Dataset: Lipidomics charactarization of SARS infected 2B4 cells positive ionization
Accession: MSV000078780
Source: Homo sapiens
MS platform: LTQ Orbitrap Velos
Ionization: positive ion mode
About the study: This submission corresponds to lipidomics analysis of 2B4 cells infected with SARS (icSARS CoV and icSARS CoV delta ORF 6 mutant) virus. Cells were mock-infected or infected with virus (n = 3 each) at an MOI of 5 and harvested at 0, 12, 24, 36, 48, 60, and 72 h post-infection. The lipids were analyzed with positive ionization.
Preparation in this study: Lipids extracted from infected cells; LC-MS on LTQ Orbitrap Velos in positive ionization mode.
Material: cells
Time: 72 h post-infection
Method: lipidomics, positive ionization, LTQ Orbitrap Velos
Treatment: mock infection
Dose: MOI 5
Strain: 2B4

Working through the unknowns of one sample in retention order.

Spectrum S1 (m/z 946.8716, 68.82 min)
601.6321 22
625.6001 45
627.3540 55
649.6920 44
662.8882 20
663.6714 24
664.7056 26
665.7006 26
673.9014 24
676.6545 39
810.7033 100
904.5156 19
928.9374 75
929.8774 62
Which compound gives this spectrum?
Tentative composition C60H116NO6+.

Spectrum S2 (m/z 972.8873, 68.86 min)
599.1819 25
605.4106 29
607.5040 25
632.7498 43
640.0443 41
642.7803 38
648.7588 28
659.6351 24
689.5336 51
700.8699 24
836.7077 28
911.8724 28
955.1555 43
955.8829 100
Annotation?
Composition C62H118NO6+; not identified further.

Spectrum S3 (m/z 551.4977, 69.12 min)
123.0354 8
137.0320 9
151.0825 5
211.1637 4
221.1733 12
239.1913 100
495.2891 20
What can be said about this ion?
Tentative composition C35H67O4+. A better scan would help confirm this.

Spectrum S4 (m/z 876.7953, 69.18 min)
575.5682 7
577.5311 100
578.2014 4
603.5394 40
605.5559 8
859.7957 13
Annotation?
Composition C55H106NO6+; not identified further. A better scan would help confirm this.

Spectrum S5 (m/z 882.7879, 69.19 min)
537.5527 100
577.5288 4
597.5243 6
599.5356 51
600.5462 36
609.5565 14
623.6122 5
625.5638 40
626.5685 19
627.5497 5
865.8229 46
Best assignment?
Tentative composition C57H104NO5+. A better scan would help confirm this.

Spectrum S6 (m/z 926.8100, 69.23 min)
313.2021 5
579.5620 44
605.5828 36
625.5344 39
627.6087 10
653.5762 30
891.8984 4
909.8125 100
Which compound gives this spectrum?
Tentative composition C59H108NO6+. A better scan would help confirm this.
Peak formulas, by exact mass: 605.5828 C40H77O3+ | 625.5344 C38H73O6+ | 909.8125 C59H107NO5+•

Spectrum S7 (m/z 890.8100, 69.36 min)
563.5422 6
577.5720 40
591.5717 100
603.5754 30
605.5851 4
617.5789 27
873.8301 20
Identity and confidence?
Tentative composition C56H108NO6+. A better scan would help confirm this.

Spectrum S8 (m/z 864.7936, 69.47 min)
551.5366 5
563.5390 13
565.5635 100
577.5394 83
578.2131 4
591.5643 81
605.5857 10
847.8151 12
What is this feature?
Tentative composition C54H106NO6+.
Peak formulas, by exact mass: 551.5366 C36H71O3+ | 563.5390 C37H71O3+ | 591.5643 C39H75O3+ | 605.5857 C40H77O3+

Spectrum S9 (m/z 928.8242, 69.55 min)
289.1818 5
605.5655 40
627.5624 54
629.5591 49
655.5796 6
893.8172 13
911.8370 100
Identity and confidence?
Tentative composition C59H110NO6+.

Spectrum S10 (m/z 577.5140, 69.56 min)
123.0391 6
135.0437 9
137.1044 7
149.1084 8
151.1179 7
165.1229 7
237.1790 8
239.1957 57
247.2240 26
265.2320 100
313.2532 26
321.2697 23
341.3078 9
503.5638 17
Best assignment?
Tentative composition C37H69O4+. A better scan would help confirm this.

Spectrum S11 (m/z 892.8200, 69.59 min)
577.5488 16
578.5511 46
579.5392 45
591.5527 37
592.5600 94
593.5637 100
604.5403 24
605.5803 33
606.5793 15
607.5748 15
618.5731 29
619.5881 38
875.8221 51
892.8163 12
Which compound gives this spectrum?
Tentative composition C56H110NO6+. A better scan would help confirm this.
Peak formulas, by exact mass: 577.5488 C38H73O3+ | 592.5600 C38H74NO3+ | 604.5403 C39H72O4+• | 605.5803 C40H77O3+ | 606.5793 C39H76NO3+ | 892.8163 C56H110NO6+ precursor

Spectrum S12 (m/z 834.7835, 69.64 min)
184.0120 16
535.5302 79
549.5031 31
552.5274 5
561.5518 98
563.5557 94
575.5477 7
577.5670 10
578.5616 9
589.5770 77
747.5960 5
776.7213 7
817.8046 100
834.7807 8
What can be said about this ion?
Tentative composition C53H104NO5+.

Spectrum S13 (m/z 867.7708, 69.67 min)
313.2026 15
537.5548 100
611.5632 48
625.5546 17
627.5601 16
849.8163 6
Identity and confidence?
Tentative composition C57H103O5+. A better scan would help confirm this.
Peak formulas, by exact mass: 537.5548 C36H73O2+ | 625.5546 C42H73O3+

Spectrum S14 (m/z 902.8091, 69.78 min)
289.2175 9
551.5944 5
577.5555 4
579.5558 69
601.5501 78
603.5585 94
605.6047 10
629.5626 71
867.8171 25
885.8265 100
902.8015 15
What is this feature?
Composition C57H108NO6+; not identified further. A better scan would help confirm this.

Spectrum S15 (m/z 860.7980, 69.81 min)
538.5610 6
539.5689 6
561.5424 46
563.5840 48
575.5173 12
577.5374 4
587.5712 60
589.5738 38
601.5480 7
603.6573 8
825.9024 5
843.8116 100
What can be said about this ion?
Tentative composition C55H106NO5+. A better scan would help confirm this.

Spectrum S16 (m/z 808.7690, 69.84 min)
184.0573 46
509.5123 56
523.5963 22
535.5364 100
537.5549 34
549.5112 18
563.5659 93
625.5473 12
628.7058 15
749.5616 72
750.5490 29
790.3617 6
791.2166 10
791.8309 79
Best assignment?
Tentative composition C51H102NO5+.

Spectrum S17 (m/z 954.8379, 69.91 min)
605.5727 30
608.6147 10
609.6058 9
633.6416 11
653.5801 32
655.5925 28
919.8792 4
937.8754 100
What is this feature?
Tentative composition C61H112NO6+.

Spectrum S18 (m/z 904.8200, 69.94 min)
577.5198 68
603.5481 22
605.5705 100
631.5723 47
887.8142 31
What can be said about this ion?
Tentative composition C57H110NO6+. A better scan would help confirm this.
Peak formulas, by exact mass: 603.5481 C36H75O6+

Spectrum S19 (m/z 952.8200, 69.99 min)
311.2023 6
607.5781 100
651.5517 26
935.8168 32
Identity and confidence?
Tentative composition C61H110NO6+.
Peak formulas, by exact mass: 607.5781 C43H75O+ | 651.5517 C40H75O6+

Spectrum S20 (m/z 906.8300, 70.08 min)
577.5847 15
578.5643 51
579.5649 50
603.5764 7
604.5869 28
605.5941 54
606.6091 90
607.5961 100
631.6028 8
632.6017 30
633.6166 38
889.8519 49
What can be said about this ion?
Tentative composition C57H110NO6+. The selected precursor is its M+2 isotope peak.

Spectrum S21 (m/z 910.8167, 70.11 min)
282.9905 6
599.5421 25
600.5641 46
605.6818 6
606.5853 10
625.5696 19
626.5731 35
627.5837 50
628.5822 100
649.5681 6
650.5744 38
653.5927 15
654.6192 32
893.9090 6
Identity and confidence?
Tentative composition C59H108NO5+. A better scan would help confirm this.
Peak formulas, by exact mass: 625.5696 C39H77O5+ | 627.5837 C39H79O5+ | 628.5822 C38H78NO5+ | 649.5681 C41H77O5+

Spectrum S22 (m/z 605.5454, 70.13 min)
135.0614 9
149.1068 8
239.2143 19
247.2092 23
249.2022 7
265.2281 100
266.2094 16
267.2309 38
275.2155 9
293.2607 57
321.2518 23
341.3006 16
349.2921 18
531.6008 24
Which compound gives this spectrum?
Tentative composition C39H73O4+. A better scan would help confirm this.

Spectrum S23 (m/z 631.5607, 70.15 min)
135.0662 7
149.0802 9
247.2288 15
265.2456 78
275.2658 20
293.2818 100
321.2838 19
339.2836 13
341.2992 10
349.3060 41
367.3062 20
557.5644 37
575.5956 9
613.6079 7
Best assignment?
Tentative composition C41H75O4+.
Peak formulas, by exact mass: 149.0802 C6H13O4+ | 293.2818 C20H37O+ | 349.3060 C23H41O2+ | 557.5644 C39H73O+

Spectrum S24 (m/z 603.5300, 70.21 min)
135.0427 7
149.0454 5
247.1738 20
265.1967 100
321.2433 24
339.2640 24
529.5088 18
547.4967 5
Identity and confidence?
Tentative composition C39H71O4+. A better scan would help confirm this.

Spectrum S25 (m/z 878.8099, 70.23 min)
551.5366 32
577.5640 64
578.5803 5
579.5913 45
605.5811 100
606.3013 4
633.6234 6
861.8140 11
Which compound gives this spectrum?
Tentative composition C55H108NO6+. A better scan would help confirm this.
Peak formulas, by exact mass: 551.5366 C36H71O3+ | 578.5803 C38H76NO2+ | 605.5811 C40H77O3+

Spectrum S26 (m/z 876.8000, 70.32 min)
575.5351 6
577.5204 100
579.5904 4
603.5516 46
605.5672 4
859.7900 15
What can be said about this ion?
Tentative composition C55H106NO6+. A better scan would help confirm this.

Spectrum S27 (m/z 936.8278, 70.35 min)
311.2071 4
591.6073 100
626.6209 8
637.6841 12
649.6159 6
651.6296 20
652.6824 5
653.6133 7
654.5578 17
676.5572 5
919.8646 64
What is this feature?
Tentative composition C61H110NO5+. A better scan would help confirm this.

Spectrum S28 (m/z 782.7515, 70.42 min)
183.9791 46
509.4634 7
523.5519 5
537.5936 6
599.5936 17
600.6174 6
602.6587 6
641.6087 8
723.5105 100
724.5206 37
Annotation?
Tentative composition C49H100NO5+. Some main peaks are unassigned, so the spectrum may be mixed.

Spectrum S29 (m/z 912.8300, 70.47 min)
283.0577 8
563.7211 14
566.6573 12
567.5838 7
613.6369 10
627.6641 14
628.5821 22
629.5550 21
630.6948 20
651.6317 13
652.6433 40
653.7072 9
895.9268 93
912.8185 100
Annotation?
Tentative composition C59H110NO5+. A better scan would help confirm this.
